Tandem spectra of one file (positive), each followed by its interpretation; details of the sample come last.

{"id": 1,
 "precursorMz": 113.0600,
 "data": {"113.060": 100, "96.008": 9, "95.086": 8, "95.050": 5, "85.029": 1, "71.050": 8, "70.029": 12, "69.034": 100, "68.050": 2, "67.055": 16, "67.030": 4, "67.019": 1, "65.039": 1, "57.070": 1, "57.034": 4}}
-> [M+H-H2O]+ of C6H10O3; best candidate, uncertain: (Hydroxyethyl)methacrylate, C=C(C)C(=O)OCCO. (p = 0.63). Eluted at 0.1 min.
Assigned peaks: 57.034: C3H5O+; 67.055: C5H7+; 69.034: C4H5O+; 71.050: C4H7O+; 95.050: C6H7O+; 113.060: C6H9O2+ precursor
Candidates for C6H10O3 [M+H-H2O]+, with the chance of each: (Hydroxyethyl)methacrylate, C=C(C)C(=O)OCCO, p=63%; not listed, p=37%

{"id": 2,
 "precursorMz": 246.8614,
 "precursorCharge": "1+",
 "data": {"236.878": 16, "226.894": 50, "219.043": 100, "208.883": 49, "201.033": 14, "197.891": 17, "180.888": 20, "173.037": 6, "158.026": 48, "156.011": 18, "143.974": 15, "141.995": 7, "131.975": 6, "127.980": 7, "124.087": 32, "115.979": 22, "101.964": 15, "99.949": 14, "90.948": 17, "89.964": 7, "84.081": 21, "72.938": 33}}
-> Likely inorganic or metal-containing ion. (p = 0.80). Eluted at 0.2 min.

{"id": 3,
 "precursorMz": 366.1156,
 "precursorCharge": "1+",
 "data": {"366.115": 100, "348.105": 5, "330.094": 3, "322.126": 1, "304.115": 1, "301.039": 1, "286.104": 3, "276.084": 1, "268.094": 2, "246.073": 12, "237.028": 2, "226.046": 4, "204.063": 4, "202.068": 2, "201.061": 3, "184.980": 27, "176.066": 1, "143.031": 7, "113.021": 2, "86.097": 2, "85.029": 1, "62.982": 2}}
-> Ion C15H21NNaO8+, likely [M+Na]+ of C15H21NO8; structure open. Eluted at 0.5 min.

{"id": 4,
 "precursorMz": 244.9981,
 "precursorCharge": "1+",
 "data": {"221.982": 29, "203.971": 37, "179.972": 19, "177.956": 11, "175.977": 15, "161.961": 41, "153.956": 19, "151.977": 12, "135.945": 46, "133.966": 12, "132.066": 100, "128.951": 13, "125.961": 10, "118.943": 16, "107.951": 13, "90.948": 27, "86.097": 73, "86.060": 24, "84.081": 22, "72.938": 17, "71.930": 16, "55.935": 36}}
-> Likely inorganic or metal-containing ion. (p = 0.80). Eluted at 0.6 min.

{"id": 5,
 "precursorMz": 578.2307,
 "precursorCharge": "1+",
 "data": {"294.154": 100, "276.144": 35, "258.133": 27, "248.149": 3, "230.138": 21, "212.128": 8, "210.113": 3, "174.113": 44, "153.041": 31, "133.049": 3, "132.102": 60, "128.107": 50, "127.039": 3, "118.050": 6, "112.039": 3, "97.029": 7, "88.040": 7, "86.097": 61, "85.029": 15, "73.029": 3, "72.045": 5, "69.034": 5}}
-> By mass alone: 118.050 C4H8NO3+, 97.029 C5H5O2+, 88.040 C3H6NO2+, 86.097 C5H12N+, 85.029 C4H5O2+, 72.045 C3H6NO+. Often a marker: 86.097 (leucine or isoleucine immonium); isomers are possible. Formula: undetermined. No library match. Eluted at 0.6 min.

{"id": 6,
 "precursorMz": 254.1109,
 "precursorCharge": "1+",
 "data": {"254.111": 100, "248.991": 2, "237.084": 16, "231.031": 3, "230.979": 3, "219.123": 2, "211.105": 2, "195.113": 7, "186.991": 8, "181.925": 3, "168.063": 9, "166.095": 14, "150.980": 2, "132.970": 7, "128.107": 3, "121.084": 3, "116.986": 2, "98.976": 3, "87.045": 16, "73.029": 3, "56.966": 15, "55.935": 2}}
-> Tentatively Gly-Gly-Val, CC(C)C(NC(=O)CNC(=O)CN)C(=O)O or a related isomer (C9H17N3O4, [M+Na]+). Class: Carboxylic acids and derivatives. This ion alone may not settle the call. (p = 0.57). Eluted at 0.6 min.
Assigned peaks: 73.029: C3H5O2+; 87.045: C4H7O2+; 128.107: C7H14NO+; 166.095: C6H13N3NaO+; 168.063: C6H11NNaO3+; 237.084: C9H14N2NaO4+; 254.111: C9H17N3NaO4+ precursor

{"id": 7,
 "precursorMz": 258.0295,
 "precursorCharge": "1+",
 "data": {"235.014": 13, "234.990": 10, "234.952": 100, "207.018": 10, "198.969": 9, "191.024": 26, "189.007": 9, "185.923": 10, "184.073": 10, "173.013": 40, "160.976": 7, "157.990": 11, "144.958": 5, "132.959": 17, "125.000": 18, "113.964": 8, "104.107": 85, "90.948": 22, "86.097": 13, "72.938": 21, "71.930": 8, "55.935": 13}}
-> Likely inorganic or metal-containing ion. (p = 0.80). Eluted at 0.8 min.

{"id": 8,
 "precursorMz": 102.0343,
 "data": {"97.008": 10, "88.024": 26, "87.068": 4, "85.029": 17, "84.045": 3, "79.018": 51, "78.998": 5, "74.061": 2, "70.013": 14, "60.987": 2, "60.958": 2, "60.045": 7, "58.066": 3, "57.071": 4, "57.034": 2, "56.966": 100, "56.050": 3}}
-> Formula: undetermined. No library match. Eluted at 0.8 min.

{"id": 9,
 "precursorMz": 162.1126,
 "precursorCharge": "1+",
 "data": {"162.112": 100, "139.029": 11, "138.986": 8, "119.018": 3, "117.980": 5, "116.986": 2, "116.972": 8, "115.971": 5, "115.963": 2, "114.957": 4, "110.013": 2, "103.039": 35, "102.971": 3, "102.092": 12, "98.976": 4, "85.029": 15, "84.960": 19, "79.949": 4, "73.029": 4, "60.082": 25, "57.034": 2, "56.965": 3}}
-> Ion formula C7H16NO3+; adduct and structure open. A better scan would help confirm this. (p = 0.95). Eluted at 0.8 min.
Assigned peaks: 57.034: C3H5O+; 60.082: C3H10N+; 73.029: C3H5O2+; 85.029: C4H5O2+; 102.092: C5H12NO+; 103.039: C4H7O3+; 162.112: C7H16NO3+ precursor

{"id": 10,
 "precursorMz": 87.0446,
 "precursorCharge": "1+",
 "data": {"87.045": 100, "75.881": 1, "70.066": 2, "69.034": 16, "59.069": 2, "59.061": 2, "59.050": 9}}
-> Neutral losses: H2O to 69.034, CO to 59.050. By mass alone: 69.034 C4H5O+, 59.050 C3H7O+. Formula: undetermined. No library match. Eluted at 1.2 min.

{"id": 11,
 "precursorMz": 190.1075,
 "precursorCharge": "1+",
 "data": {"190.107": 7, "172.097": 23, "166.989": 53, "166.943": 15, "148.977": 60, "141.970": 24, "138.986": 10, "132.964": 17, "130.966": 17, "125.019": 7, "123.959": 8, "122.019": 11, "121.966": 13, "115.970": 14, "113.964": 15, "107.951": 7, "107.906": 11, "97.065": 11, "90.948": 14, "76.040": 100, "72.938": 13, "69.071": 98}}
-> Tentative composition C8H16NO4+. This spectrum alone may not be enough to confirm it. Much of the strong signal is not assigned to this ion. Eluted at 1.2 min.

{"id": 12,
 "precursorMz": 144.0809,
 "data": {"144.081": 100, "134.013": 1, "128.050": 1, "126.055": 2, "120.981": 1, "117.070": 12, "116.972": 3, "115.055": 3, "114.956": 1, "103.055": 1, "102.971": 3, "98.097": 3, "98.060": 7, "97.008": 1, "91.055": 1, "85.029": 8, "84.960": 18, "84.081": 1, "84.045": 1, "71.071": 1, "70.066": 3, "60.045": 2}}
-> Tentative composition C10H10N+. May be an in-source fragment. Eluted at 1.3 min.

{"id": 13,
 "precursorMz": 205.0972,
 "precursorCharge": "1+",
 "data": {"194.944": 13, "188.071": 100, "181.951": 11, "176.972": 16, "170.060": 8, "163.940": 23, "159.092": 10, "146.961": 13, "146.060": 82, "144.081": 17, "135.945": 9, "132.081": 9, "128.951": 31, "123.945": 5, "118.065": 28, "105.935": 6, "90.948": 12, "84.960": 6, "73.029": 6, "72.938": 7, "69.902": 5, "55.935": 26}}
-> [M+H]+ of C11H12N2O2, probably Tryptophan, NC(Cc1c[nH]c2ccccc12)C(=O)O. Class: Indoles and derivatives. A better scan would help confirm this. (p = 0.79). Eluted at 1.8 min.
Assigned peaks: 73.029: C3H5O2+; 118.065: C8H8N+ (*c1c[nH]c2ccccc12); 132.081: C9H10N+ (*Cc1c[nH]c2ccccc12); 144.081: C10H10N+; 146.060: C9H8NO+; 159.092: C10H11N2+ tryptophan immonium; 170.060: C11H8NO+; 188.071: C11H10NO2+
Candidates for C11H12N2O2 [M+H]+, with the chance of each: Tryptophan, NC(Cc1c[nH]c2ccccc12)C(=O)O, p=79%; not listed, p=21%

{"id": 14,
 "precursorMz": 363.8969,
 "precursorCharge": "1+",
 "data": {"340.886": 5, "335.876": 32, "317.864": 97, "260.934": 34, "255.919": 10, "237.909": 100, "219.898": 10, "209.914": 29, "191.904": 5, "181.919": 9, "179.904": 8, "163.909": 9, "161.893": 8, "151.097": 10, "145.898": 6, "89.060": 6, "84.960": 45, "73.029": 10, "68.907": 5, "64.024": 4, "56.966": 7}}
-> Likely inorganic or metal-containing ion. (p = 0.80). Eluted at 1.9 min.

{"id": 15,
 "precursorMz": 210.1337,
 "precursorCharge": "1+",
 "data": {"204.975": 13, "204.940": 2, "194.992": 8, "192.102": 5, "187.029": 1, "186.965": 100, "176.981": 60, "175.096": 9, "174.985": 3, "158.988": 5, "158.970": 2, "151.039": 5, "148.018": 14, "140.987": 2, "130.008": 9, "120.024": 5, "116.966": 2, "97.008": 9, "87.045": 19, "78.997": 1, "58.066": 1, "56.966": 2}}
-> Tentative composition C8H20NO5+. This spectrum alone may not be enough to confirm it. Much of the strong signal is not assigned to this ion. Eluted at 2.1 min.

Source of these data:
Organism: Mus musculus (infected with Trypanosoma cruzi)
Mass spectrometer: Q Exactive
Study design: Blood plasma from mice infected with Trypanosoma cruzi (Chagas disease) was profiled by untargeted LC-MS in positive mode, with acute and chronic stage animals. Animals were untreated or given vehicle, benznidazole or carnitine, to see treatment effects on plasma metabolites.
Material: blood plasma
Treatment: vehicle
Extract: methanol (100%)
Latitude and longitude as deposited: 35.19 N, 97.44 W
Method: polar C18, positive mode, Q Exactive
Health: acute Chagas disease
Dataset: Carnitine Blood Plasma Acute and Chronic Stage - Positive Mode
